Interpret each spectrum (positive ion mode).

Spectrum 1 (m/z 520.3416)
+++ (> 30 %): 120.0809 [C8H10N+]; 166.0863 [C9H12NO2+] | ++ (5–30 %): 182.0813 [C9H12NO3+]; 136.0758 [C8H10NO+]; 337.2516; 165.0538 [C9H9O3+]; 93.0701 [C7H9+]; 147.1168 [C11H15+]; 161.1326 [C12H17+]; 84.9536; 399.7798; 121.1013 [C9H13+]; 423.8175; 95.0863 [C7H11+]; 168.8625; 411.0125; 81.0701 [C6H9+]; 173.1322 [C13H17+]
Call: C33H46NO4+; most likely C33H49NO6 as [M+H-2H2O]+. No structure assigned. Confidence 0.73. RT = 292 s.
Candidates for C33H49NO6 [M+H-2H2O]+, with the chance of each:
- Tyr-HDCA, CC(CCC(=O)NC(Cc1ccc(O)cc1)C(=O)O)C1CCC2C3CC(O)C4CC(O)CCC4(C)C3CCC12C (in silico) 0.16
- other 0.84

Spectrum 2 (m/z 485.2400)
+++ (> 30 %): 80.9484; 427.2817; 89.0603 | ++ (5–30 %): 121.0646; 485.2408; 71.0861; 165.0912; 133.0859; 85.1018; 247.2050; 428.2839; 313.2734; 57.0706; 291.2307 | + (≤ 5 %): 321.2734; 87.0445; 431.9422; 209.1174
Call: Low-mass fragments fit 133.0859 C6H13O3+, 121.0646 C8H9O+, 89.0603 C4H9O2+, 85.1018 C6H13+, 71.0861 C5H11+. Commonly read as 89.0603 (polyethylene glycol unit), though other structures fit. RT = 383 s

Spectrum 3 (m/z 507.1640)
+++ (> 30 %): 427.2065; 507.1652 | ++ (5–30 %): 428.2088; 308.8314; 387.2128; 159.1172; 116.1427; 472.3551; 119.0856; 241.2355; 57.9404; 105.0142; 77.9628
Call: Low-mass fragments fit 159.1172 C12H15+, 119.0856 C9H11+. Formula candidates: C20H31N2O11S+ 0.08. RT = 282 s

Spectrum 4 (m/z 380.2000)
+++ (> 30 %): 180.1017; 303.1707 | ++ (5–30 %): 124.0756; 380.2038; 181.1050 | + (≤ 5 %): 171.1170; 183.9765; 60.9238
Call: Formula candidates: C19H30N3O3S+ 0.77. The first would be C19H29N3O3S as [M+H]+. If C19H30N3O3S+: main product ions: 303.1707 C17H23N2O3+, 180.1017 C10H14NO2+, 171.1170 C13H15+, 124.0756 C7H10NO+. RT = 198 s

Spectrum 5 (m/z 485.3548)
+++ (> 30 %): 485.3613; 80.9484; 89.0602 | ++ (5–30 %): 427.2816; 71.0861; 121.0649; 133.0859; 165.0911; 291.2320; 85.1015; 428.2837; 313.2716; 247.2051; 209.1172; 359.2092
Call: Low-mass fragments fit 133.0859 C6H13O3+, 121.0649 C8H9O+, 89.0602 C4H9O2+, 85.1015 C6H13+, 71.0861 C5H11+. Commonly read as 133.0859 (polyethylene glycol unit), 89.0602 (polyethylene glycol unit), though other structures fit. RT = 385 s

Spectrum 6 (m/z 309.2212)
+++ (> 30 %): 309.2217 [precursor] | ++ (5–30 %): 291.2099 [C22H27+ loss of H2O]; 105.0703 [C8H9+]; 251.1785; 235.1482 [C18H19+ loss of C4H10O]; 145.1009 [C11H13+]; 81.0704 [C6H9+]; 185.1318 [C14H17+]; 159.1169 [C12H15+]; 157.1001; 107.0861 [C8H11+]; 131.0856 [C10H11+]; 281.2255; 195.1168 [C15H15+]; 93.0704 [C7H9+]; 155.0860 [C12H11+]; 211.1492 [C16H19+ loss of C6H10O]; 119.0862 [C9H11+]
Call: Ion formula probably C22H29O+. Confidence 0.89. RT = 212 s

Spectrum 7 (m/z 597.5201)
+++ (> 30 %): 115.0868 [C5H11N2O+]; 70.0658 [C4H8N+] | ++ (5–30 %): 351.3002 [C21H39N2O2+]; 369.3097; 116.0708 [C5H10NO2+]; 597.5197 [precursor]; 333.2892 | + (≤ 5 %): 337.2842 [C20H37N2O2+]; 83.0861; 159.0765; 133.0971; 237.2207; 352.2853; 109.1011; 355.2953; 69.0706; 141.0657; 97.1013
Call: C35H69N2O5+; most likely C35H68N2O5 as [M+H]+. No structure assigned. Confidence 0.98. RT = 509 s.
Candidates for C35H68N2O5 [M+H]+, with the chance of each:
- CCCCCCCCCCCCC(CC(=O)NC(CCCN)C(=O)O)OC(=O)CCCCCCCCCCCC(C)C (in silico) 0.10
- CC(C)CCCCCCCCCCCC(=O)OC(CCCCCCCCCC(C)C)CC(=O)NC(CCCN)C(=O)O (in silico) 0.05
- CCCCCCCCCCCCCCC(=O)OC(CCCCCCC)CCCCCCC(=O)NC(CCCN)C(=O)O 0.03
- 5-amino-2-(9-undecanoyloxynonadecanoylamino)pentanoic acid, CCCCCCCCCCC(=O)OC(CCCCCCCCCC)CCCCCCCC(=O)NC(CCCN)C(=O)O 0.03
- other 0.79

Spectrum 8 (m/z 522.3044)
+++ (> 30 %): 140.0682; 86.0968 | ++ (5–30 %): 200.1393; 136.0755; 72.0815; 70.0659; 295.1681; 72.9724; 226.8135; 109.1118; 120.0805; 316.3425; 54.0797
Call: Low-mass fragments fit 136.0755 C8H10NO+, 120.0805 C8H10N+, 86.0968 C5H12N+. Commonly read as 136.0755 (tyrosine immonium), 86.0968 (leucine or isoleucine immonium), though other structures fit. RT = 185 s

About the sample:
Organism or sample type: Rattus norvegicus
Instrument: Q Exactive
Preparation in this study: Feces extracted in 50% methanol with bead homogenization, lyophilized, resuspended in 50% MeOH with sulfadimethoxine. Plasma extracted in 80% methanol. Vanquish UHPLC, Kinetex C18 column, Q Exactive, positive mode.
Sample metadata: extract: methanol-water methanol-water (1:1); material: feces; time: time point 3; method: C18 reverse phase, positive mode, Q Exactive; treatment: control diet; sleep: sleep deprivation; latitude and longitude as deposited: 42.06 N, 87.67 W; strain: Sprague Dawley
Dataset: ONR Primary - Stool and Plasma
Keywords: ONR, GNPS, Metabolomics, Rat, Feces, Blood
